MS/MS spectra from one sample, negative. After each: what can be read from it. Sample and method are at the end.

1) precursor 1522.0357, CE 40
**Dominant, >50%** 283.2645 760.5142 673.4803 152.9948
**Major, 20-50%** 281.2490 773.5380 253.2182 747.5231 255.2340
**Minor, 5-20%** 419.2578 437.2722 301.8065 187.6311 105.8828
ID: Best ion formula, uncertain: C80H151N2O20P2-. Another ion of the same compound would help confirm this. Retention time: 4.9 min.

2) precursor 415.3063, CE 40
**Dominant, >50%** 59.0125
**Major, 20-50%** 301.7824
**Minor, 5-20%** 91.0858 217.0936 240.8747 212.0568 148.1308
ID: Best ion formula, uncertain: C23H43O6-. A better scan would help confirm this. Retention time: 4.8 min.

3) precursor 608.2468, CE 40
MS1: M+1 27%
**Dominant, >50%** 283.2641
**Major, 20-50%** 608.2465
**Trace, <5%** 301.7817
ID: Tentative formulas, best first: C28H38N3O12- 0.32. Retention time: 4.7 min.

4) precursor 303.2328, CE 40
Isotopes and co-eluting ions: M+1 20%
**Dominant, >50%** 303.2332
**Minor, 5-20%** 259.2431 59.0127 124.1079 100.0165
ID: Best ion formula, uncertain: C20H31O2-. May be an in-source fragment. Retention time: 4.8 min.

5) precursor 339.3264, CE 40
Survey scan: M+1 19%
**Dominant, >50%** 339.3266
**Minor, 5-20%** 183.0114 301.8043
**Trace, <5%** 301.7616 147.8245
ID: Best ion formula, uncertain: C22H43O2-. A better scan would help confirm this. Retention time: 4.9 min.

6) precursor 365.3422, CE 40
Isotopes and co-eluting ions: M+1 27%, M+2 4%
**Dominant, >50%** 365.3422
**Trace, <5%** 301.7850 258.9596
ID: Best ion formula, uncertain: C24H45O2-. May be an in-source fragment. Retention time: 4.9 min.

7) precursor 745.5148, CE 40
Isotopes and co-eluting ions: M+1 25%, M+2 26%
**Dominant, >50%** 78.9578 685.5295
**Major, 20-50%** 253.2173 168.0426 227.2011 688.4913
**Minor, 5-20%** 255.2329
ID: Best ion formula, uncertain: C39H74N2O9P-. Retention time: 4.7 min.
Peak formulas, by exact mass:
  688.4913 = C37H71NO8P- (loss of C2H3NO)
  255.2329 = C16H31O2-
  253.2173 = C16H29O2-
  227.2011 = C14H27O2-
  168.0426 = C4H11NO4P-

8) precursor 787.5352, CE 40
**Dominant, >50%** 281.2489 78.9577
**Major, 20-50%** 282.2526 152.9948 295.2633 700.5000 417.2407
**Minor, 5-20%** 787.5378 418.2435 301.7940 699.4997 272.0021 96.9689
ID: Probably PS 36:2, C42H78NO10P, as [M-H]-. What was isolated is the M+1 isotope of that ion. Retention time: 4.8 min.

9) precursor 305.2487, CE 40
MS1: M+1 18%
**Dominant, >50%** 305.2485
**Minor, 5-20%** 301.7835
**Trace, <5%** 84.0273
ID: Best ion formula, uncertain: C20H33O2-. A better scan would help confirm this. Retention time: 4.9 min.

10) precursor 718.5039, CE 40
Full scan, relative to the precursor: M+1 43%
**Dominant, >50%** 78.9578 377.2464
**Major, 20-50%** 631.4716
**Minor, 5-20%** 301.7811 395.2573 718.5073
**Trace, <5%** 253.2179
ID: Composition C38H73NO9P-; not identified further. Retention time: 4.6 min.

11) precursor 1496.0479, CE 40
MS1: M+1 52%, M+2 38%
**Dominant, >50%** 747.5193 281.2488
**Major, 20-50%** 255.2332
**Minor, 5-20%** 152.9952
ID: Composition C80H153O20P2-; not identified further. Another ion of the same compound would help confirm this. Much of the strong signal is not assigned to this ion. Retention time: 4.8 min.

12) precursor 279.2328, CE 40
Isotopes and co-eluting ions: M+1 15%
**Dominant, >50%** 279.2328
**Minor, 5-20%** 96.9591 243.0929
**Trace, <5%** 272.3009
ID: Best ion formula, uncertain: C18H31O2-. A better scan would help confirm this. Retention time: 4.6 min.

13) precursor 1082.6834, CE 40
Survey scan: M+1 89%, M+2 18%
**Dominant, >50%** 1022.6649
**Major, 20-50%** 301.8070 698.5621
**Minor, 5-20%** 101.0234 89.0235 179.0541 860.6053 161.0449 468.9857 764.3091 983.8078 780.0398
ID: C54H100NO20-; most likely C52H97NO18 as [M+CH3COO]-. No structure assigned. Retention time: 4.9 min.
Peak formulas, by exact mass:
  1022.6649 = C52H96NO18- (loss of C2H4O2)
  161.0449 = C6H9O5-
  101.0234 = C4H5O3-
  89.0235 = C3H5O3-
Candidates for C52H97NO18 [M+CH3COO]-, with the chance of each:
  CCCCCCCCCCCCCC=CC(O)C(COC1OC(CO)C(OC2OC(CO)C(OC3OC(CO)C(O)C(O)C3O)C(O)C2O)C(O)C1O)NC(=O)CCCCCCCCCCCCCCC 5%
  iGb3Cer d18:0/16:1, CCCCCCC=CCCCCCCCC(=O)NC(COC1OC(CO)C(OC2OC(CO)C(O)C(OC3OC(CO)C(O)C(O)C3O)C2O)C(O)C1O)C(O)CCCCCCCCCCCCCCC 5%
  other 90%

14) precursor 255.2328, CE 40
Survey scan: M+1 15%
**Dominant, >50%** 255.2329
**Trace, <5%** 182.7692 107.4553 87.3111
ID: Best ion formula, uncertain: C16H31O2-. A better scan would help confirm this. Retention time: 4.7 min.

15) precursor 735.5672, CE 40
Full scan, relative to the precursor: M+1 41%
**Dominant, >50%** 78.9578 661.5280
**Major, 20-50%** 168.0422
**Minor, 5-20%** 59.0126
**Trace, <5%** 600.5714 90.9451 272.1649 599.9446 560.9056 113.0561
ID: Composition C39H80N2O8P-; not identified further. Class: Sphingolipids. Retention time: 4.6 min.
Peak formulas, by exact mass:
  661.5280 = C36H74N2O6P- (loss of C3H6O2)
  272.1649 = C17H22NO2-
  168.0422 = C4H11NO4P-

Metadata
Source: Homo sapiens; Rickettsia parkeri
Instrument: Thermo Q Exactive HF hybrid Orbitrap
Preparation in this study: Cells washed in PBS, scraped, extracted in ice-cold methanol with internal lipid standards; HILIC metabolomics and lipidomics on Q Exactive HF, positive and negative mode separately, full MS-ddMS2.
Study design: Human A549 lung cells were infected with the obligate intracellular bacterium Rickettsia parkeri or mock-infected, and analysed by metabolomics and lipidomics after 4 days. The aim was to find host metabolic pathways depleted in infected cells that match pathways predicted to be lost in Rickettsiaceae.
Strain: A549
Material: A549 cells
Treatment: Rickettsia parkeri infection
Time: 4 days
Study: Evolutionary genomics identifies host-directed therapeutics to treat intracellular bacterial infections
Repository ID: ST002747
